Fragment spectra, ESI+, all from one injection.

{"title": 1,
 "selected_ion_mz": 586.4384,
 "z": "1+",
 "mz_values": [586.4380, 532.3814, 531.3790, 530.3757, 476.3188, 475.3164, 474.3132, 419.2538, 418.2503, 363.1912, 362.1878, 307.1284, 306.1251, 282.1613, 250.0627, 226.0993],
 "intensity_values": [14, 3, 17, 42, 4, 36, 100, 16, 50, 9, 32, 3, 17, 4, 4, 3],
 "label": ["C36H61NO3P+ (precursor)", "", "", "C32H53NO3P+ (loss of C4H8)", "", "", "C28H45NO3P+", "", "C24H37NO3P+", "", "C20H29NO3P+", "", "C16H21NO3P+", "", "C12H13NO3P+", ""]}
Interpretation: C36H61NO3P+; most likely C36H60NO3P as [M+H]+. No structure assigned. Estimated probability 0.83. RT = 7.2 min.
Possible structures for C36H60NO3P [M+H]+ (probability): CCCCN(CCCC)P(=O)(Oc1ccc(C(C)(C)C)cc1C(C)(C)C)Oc1ccc(C(C)(C)C)cc1C(C)(C)C (in silico) (11%); CC(C)(C)c1cc(C(C)(C)C)c(OP(N)(=O)Oc2c(C(C)(C)C)cc(C(C)(C)C)cc2C(C)(C)C)c(C(C)(C)C)c1 (in silico) (3%); something else (86%)

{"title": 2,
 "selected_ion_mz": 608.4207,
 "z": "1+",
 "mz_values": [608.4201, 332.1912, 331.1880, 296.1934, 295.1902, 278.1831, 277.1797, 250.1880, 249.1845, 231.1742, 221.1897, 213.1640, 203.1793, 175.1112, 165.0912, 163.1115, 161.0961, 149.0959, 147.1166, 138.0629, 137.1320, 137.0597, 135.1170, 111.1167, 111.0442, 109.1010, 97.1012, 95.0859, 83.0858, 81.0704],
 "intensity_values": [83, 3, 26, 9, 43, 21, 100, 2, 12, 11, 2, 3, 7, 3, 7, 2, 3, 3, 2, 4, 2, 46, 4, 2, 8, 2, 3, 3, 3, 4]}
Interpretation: Best ion formula, uncertain: C36H60NNaO3P+. Another ion of the same compound would help confirm this. RT = 7.2 min

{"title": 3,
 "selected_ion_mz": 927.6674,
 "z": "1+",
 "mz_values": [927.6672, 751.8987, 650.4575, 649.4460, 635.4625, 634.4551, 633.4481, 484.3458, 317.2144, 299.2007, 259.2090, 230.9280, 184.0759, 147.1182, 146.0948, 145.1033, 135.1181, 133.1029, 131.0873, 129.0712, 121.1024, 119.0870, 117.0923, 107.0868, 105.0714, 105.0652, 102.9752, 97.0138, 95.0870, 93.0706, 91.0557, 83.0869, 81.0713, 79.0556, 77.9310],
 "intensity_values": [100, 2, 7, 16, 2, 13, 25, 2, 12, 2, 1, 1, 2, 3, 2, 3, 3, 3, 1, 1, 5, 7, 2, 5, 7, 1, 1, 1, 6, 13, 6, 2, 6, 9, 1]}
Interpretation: Fragments with one fitting formula: 121.1024 C9H13+, 93.0706 C7H9+. RT = 7.2 min

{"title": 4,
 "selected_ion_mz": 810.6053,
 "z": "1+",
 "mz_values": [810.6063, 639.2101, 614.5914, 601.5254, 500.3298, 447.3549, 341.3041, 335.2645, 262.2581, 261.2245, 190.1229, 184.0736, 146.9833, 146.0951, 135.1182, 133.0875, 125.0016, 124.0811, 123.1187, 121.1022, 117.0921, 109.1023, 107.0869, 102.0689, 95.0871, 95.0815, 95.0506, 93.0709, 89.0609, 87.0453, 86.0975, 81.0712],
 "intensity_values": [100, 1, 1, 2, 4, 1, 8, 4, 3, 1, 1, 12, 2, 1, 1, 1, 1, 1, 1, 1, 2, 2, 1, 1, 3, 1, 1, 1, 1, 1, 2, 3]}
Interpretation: Ion formula C46H85NO8P+; adduct and structure open. This scan alone may not settle the call. RT = 7.2 min

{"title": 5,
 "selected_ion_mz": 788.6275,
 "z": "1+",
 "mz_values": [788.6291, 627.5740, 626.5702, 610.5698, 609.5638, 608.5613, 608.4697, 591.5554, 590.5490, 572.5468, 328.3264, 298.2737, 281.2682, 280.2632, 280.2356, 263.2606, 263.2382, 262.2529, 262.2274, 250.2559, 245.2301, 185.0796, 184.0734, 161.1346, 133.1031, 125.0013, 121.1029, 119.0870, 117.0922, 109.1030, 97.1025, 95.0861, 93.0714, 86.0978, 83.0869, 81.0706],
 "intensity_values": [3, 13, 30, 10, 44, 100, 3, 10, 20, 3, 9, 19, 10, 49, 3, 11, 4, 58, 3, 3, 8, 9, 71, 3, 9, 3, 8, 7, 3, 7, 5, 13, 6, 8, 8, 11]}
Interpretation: Fragments with one fitting formula: 95.0861 C7H11+, 81.0706 C6H9+. RT = 7.2 min

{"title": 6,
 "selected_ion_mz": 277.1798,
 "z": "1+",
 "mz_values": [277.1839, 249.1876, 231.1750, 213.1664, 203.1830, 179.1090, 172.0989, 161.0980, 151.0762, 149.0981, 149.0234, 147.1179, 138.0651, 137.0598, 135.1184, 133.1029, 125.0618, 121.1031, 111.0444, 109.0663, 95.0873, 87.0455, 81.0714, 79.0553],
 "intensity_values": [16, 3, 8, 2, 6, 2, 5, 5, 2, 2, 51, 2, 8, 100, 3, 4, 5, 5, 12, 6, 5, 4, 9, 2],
 "label": ["C17H25O3+ (precursor)", "", "C16H23O+ (loss of CH2O2)", "", "", "", "", "", "", "", "C8H5O3+", "", "", "C8H9O2+", "", "", "", "", "C6H7O2+", "", "", "", "", ""]}
Interpretation: Best ion formula, uncertain: C17H25O3+. This scan alone may not settle the call. Estimated probability 0.90. RT = 7.2 min.
Possible structures for C17H24O3 [M+H]+ (probability): cyclandelate, CC1CC(OC(=O)C(O)c2ccccc2)CC(C)(C)C1 (31%); something else (69%)

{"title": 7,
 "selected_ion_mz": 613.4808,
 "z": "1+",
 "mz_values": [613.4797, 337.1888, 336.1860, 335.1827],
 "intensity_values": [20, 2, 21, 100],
 "label": ["C37H66NaO5+ (precursor)", "", "", "C17H28NaO5+"]}
Interpretation: Best ion formula, uncertain: C37H66NaO5+. Another ion of the same compound would help confirm this. Estimated probability 0.77. RT = 7.2 min

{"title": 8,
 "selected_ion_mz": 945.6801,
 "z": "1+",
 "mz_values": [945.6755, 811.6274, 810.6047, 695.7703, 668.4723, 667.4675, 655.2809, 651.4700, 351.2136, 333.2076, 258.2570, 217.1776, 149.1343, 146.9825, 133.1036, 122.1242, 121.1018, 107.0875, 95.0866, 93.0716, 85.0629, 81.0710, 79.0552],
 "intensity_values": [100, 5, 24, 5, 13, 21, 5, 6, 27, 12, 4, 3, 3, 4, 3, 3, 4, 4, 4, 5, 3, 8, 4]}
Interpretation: Fragments with one fitting formula: 121.1018 C9H13+, 95.0866 C7H11+, 79.0552 C6H7+. RT = 7.2 min

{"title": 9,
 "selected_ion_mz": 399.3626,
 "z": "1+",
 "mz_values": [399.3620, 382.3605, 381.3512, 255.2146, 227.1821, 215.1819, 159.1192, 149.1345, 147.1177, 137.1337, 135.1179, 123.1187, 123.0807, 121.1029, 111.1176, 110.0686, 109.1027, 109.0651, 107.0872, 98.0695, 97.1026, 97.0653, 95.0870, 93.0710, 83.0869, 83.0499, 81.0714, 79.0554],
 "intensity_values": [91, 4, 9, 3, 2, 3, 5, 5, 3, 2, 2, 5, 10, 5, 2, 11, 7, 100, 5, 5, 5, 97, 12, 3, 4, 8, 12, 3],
 "label": ["C28H47O+ (precursor)", "", "C28H45+ (loss of H2O)", "", "", "", "", "", "", "", "", "", "C8H11O+", "", "", "", "", "C7H9O+", "", "", "", "C6H9O+", "", "", "", "C5H7O+", "", ""]}
Interpretation: Tentatively campest-4-en-3-one, CC(C)C(C)CCC(C)C1CCC2C3CCC4=CC(=O)CCC4(C)C3CCC12C (C28H46O, [M+H]+). Class: Steroids and steroid derivatives. Estimated probability 0.69. RT = 7.3 min.
Possible structures for C28H46O [M+H]+ (probability): campest-4-en-3-one, CC(C)C(C)CCC(C)C1CCC2C3CCC4=CC(=O)CCC4(C)C3CCC12C (69%); CCC(C)CCCC(C)C1CCC2C3CCC4=CC(=O)CCC4(C)C3CCC12C (3%); something else (28%)

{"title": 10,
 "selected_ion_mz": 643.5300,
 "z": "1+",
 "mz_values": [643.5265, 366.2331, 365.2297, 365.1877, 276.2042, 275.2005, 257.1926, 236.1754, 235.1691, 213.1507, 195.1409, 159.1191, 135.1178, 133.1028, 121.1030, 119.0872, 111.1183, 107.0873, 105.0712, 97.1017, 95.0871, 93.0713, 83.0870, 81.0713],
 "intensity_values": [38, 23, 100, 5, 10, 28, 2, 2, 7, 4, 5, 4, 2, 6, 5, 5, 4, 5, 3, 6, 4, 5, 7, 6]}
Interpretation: Best ion formula, uncertain: C41H71O5+. RT = 7.3 min

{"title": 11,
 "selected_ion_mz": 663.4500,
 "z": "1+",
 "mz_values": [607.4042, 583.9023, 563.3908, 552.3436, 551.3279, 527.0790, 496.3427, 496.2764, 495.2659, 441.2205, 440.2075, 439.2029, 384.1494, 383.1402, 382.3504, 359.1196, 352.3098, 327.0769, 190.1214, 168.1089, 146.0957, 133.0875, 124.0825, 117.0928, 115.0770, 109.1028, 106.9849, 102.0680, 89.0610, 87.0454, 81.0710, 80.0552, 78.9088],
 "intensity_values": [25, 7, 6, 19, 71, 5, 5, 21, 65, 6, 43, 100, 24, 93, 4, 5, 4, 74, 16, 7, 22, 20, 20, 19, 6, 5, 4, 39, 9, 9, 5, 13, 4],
 "label": ["", "", "", "", "C34H48O4P+", "", "", "C30H41O4P+•", "C30H40O4P+", "C26H34O4P+", "", "C26H32O4P+", "C22H25O4P+•", "C22H24O4P+", "", "", "", "", "", "", "", "", "", "", "", "", "", "", "", "", "C6H9+", "", ""]}
Interpretation: Tentatively Tris(2,4-di-tert-butylphenyl)phosphate, CC(C)(C)c1ccc(OP(=O)(Oc2ccc(C(C)(C)C)cc2C(C)(C)C)Oc2ccc(C(C)(C)C)cc2C(C)(C)C)c(C(C)(C)C)c1 (C42H63O4P, [M+H]+). This scan alone may not settle the call. Estimated probability 0.61. RT = 7.3 min.
Possible structures for C42H63O4P [M+H]+ (probability): Tris(2,4-di-tert-butylphenyl)phosphate, CC(C)(C)c1ccc(OP(=O)(Oc2ccc(C(C)(C)C)cc2C(C)(C)C)Oc2ccc(C(C)(C)C)cc2C(C)(C)C)c(C(C)(C)C)c1 (61%); something else (39%)

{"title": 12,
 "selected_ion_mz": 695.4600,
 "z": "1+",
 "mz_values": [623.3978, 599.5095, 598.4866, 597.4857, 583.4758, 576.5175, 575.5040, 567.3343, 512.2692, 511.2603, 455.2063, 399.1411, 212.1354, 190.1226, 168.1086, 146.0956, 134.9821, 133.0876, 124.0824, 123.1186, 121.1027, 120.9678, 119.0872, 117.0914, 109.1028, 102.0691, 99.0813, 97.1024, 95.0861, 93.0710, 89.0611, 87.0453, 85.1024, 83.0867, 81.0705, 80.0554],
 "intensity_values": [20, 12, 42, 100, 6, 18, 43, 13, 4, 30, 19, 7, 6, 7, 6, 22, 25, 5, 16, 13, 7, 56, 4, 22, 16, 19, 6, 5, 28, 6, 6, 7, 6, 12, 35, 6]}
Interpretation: C37H69NaO8P+; most likely C37H69O8P as [M+Na]+. No structure assigned. RT = 7.3 min

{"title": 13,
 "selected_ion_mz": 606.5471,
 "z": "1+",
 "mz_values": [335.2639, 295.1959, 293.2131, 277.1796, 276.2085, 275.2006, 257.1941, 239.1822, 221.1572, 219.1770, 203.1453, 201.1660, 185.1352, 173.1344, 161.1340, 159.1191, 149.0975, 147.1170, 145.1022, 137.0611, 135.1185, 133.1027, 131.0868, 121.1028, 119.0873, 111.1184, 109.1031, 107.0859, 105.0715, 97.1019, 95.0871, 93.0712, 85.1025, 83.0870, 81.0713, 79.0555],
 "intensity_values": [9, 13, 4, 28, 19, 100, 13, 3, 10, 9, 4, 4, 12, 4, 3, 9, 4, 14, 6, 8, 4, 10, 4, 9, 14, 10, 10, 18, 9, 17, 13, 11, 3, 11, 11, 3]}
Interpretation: Fragments with one fitting formula: 147.1170 C11H15+, 145.1022 C11H13+, 107.0859 C8H11+, 97.1019 C7H13+. RT = 7.3 min

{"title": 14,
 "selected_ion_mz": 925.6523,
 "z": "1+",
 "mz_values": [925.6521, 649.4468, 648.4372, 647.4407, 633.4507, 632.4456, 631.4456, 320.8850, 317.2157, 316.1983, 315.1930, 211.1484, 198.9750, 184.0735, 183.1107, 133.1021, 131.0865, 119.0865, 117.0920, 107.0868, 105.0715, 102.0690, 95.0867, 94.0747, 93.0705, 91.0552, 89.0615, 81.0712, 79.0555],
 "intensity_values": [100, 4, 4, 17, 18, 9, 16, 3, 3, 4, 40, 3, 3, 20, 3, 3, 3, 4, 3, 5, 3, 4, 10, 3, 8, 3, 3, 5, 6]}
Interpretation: Fragments with one fitting formula: 133.1021 C10H13+, 131.0865 C10H11+, 119.0865 C9H11+, 117.0920 C6H13O2+, 93.0705 C7H9+, 91.0552 C7H7+. RT = 7.3 min

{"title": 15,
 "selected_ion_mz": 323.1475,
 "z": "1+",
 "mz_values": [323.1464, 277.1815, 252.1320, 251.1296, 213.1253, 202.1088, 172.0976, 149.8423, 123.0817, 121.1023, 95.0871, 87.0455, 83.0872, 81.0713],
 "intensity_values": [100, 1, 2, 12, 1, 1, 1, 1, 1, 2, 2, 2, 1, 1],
 "label": ["C15H24NaO6+ (precursor)", "", "", "C14H19O4+ (loss of CH5NaO2)", "C13H18NaO+", "", "", "", "C8H11O+", "C9H13+", "", "", "", ""]}
Interpretation: Best ion formula, uncertain: C15H24NaO6+. This scan alone may not settle the call. Estimated probability 0.73. RT = 7.4 min.
Possible structures for C15H24O6 [M+Na]+ (probability): 2-[2-(2-prop-2-enoyloxypropoxy)propoxy]propyl prop-2-enoate, C=CC(=O)OCC(C)OCC(C)OCC(C)OC(=O)C=C (9%); C=CC(=O)OC(C)COCC(C)OCC(C)OC(=O)C=C (3%); something else (88%)

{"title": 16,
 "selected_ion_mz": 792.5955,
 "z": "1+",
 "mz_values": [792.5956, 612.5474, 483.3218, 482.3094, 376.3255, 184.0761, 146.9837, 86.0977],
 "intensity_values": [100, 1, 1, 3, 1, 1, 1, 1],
 "label": ["C44H83NNaO9+ (precursor)", "", "C26H45NO7+•", "C24H45NNaO7+", "", "C12H10NO+", "", ""]}
Interpretation: Probably HexCer 38:2;O3, C44H83NO9, as [M+Na]+. Estimated probability 0.76. RT = 7.4 min

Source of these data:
Source: Zea mays
Mass spectrometer: Q-Exactive
Study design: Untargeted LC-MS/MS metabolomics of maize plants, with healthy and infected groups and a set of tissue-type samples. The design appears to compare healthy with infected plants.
Method: Q-Exactive LC-MS/MS
Health: healthy
Data set: 3D-Maize I
Accession: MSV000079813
